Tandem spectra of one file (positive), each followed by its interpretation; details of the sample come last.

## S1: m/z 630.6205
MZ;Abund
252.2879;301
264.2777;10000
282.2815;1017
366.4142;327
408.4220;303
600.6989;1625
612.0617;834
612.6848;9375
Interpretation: Composition C42H80NO2+; not identified further. This scan alone may not settle the call. Some main peaks are unassigned, so the spectrum may be mixed. tR 1420 s.

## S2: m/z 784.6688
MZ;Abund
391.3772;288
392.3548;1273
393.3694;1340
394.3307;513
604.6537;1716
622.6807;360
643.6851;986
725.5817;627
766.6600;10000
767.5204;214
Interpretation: Probably HexCer 40:1;O2, C46H89NO8, as [M+H]+. This scan alone may not settle the call. (p = 0.71). tR 1421 s.
Peaks:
  m/z 766.6600 C46H88NO7+ (H2O lost)
  m/z 392.3548 C25H46NO2+

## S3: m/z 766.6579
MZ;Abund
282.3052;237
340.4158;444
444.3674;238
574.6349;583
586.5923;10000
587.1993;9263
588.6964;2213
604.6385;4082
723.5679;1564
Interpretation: Composition C46H88NO7+; not identified further. This scan alone may not settle the call. tR 1421 s.

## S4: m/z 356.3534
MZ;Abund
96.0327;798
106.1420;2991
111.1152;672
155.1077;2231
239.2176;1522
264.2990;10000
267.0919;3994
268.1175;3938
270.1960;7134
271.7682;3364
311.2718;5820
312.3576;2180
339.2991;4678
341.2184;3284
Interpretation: Composition C22H46NO2+; not identified further. Some main peaks are unassigned, so the spectrum may be mixed. tR 1425 s.

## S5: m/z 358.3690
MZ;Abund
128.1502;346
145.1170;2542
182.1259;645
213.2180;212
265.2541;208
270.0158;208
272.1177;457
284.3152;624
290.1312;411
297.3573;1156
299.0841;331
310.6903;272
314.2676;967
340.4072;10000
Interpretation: Ion formula probably C22H48NO2+. Some main peaks are unassigned, so the spectrum may be mixed. tR 1426 s.

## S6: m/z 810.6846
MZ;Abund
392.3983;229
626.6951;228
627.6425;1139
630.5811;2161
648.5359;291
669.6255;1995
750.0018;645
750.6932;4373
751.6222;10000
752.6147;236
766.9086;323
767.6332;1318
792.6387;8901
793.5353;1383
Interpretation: Ion formula probably C48H92NO8+. This scan alone may not settle the call. Some main peaks are unassigned, so the spectrum may be mixed. tR 1429 s.

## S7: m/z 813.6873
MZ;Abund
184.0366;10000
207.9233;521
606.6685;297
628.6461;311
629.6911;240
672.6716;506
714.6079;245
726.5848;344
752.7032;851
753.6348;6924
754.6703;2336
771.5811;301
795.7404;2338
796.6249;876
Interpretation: Ion formula probably C47H94N2O6P+. This scan alone may not settle the call. tR 1431 s.

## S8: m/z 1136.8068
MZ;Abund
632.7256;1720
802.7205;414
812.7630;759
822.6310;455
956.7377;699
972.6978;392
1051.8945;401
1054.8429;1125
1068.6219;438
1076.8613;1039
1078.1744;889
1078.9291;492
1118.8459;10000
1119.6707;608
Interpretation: Ion formula probably C60H114NO18+. This scan alone may not settle the call. Some main peaks are unassigned, so the spectrum may be mixed. tR 1432 s.

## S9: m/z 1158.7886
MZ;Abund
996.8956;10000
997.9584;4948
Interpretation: Ion formula probably C60H113NNaO18+. This ion alone may not settle the call. tR 1434 s.

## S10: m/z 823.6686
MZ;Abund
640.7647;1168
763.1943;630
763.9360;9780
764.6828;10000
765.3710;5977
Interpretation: Composition C46H93N2NaO6P+; not identified further. This scan alone may not settle the call. Some main peaks are unassigned, so the spectrum may be mixed. tR 1437 s.

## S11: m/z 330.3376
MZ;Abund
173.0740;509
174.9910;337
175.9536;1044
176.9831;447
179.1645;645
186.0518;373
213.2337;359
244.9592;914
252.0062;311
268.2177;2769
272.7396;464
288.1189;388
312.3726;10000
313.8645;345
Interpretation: Ion formula probably C20H44NO2+. Some main peaks are unassigned, so the spectrum may be mixed. tR 1443 s.

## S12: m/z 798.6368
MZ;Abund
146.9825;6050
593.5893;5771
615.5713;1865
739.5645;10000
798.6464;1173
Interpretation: Probably PC O-36:0, C44H90NO7P, as [M+Na]+. (p = 0.76). tR 1443 s.
Peaks:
  m/z 798.6464 C44H90NNaO7P+ (precursor)
  m/z 739.5645 C41H81NaO7P+ (C3H9N lost)
  m/z 615.5713 C39H76NaO3+
  m/z 593.5893 C39H77O3+
  m/z 146.9825 C2H5NaO4P+

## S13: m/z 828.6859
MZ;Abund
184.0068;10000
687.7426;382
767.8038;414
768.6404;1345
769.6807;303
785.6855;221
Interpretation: Ion formula probably C48H95NO7P+. This scan alone may not settle the call. tR 1445 s.

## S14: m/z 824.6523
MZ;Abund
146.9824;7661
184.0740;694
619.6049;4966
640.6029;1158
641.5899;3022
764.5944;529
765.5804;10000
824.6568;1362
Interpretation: Ion formula probably C46H92NNaO7P+. (p = 0.64). tR 1447 s.
Peaks:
  m/z 824.6568 C46H92NNaO7P+ (precursor)
  m/z 765.5804 C43H83NaO7P+ (C3H9N lost)
  m/z 764.5944 C43H84NNaO6P+ (C3H8O lost)
  m/z 641.5899 C43H77O3+
  m/z 640.6029 C41H79NNaO2+
  m/z 619.6049 C41H79O3+
  m/z 146.9824 C2H5NaO4P+

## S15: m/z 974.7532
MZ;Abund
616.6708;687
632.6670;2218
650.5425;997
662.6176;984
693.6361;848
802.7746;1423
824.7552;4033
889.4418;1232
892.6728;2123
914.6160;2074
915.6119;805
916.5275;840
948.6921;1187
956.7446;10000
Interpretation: Probably Hex2Cer 42:1;O2, C54H103NO13, as [M+H]+. tR 1449 s.

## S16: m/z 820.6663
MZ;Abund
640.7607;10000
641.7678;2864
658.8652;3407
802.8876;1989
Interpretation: Ion formula probably C47H91NNaO8+. This ion alone may not settle the call. tR 1450 s.

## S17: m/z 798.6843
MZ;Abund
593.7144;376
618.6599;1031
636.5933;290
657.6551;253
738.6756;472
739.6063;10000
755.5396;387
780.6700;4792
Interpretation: Ion formula probably C47H92NO8+. This scan alone may not settle the call. tR 1452 s.

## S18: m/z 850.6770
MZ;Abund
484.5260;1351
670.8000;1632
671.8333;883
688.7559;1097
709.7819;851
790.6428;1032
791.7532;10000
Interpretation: Ion formula probably C48H93NNaO9+. This ion alone may not settle the call. tR 1461 s.

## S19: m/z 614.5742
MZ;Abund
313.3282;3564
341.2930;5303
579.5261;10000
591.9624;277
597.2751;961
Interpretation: Ion formula probably C37H76NO5+. tR 1462 s.

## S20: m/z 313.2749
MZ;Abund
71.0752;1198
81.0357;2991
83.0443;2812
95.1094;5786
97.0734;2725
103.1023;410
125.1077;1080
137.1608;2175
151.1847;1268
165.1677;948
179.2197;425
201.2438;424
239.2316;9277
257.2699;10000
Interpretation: Ion formula probably C19H37O3+. This scan alone may not settle the call. Some main peaks are unassigned, so the spectrum may be mixed. tR 1463 s.

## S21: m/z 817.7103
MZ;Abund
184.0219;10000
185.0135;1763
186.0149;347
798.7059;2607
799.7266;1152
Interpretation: Ion formula probably C47H96N2O6P+. What was isolated is the M+2 isotope of that ion. tR 1465 s.

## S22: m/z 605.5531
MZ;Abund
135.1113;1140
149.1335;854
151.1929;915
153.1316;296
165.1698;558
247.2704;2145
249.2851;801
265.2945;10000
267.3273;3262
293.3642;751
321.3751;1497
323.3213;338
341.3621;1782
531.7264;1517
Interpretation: Composition C39H73O4+; not identified further. This scan alone may not settle the call. Some main peaks are unassigned, so the spectrum may be mixed. tR 1466 s.

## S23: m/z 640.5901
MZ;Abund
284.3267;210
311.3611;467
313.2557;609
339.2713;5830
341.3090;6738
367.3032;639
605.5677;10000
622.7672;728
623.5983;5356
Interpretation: Composition C39H78NO5+; not identified further. Some main peaks are unassigned, so the spectrum may be mixed. tR 1466 s.

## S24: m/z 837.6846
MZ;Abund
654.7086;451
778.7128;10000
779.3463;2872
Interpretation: Composition C47H95N2NaO6P+; not identified further. This scan alone may not settle the call. tR 1473 s.

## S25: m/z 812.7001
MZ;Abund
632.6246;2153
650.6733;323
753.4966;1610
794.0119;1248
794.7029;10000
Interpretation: Ion formula probably C48H94NO8+. Some main peaks are unassigned, so the spectrum may be mixed. tR 1473 s.

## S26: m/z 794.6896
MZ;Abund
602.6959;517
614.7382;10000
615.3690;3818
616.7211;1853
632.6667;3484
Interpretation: Composition C48H92NO7+; not identified further. This scan alone may not settle the call. Some main peaks are unassigned, so the spectrum may be mixed. tR 1474 s.

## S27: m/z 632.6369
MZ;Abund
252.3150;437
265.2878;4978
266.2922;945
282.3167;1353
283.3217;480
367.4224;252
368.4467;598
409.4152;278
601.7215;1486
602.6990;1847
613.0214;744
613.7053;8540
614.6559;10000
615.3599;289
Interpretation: Composition C42H82NO2+; not identified further. This scan alone may not settle the call. Some main peaks are unassigned, so the spectrum may be mixed. tR 1477 s.

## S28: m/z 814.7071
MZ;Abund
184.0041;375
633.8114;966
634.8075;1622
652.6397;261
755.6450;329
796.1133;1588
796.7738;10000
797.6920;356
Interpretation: Ion formula probably C48H94NO8+. What was isolated is the M+2 isotope of that ion. tR 1477 s.

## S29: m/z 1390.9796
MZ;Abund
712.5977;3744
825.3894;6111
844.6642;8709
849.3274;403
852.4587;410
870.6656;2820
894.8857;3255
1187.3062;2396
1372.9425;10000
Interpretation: Ion formula probably C75H142NO17P2+. This scan alone may not settle the call. tR 1478 s.

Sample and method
Sample origin: Homo sapiens
Acquired on: LTQ Orbitrap Velos
Preparation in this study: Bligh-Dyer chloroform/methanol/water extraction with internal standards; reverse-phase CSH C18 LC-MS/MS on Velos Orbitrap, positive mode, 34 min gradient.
Strain: HEK293T
Material: cells
Treatment: viral protein NSP12 plasmid
Time: 48 h
Dataset: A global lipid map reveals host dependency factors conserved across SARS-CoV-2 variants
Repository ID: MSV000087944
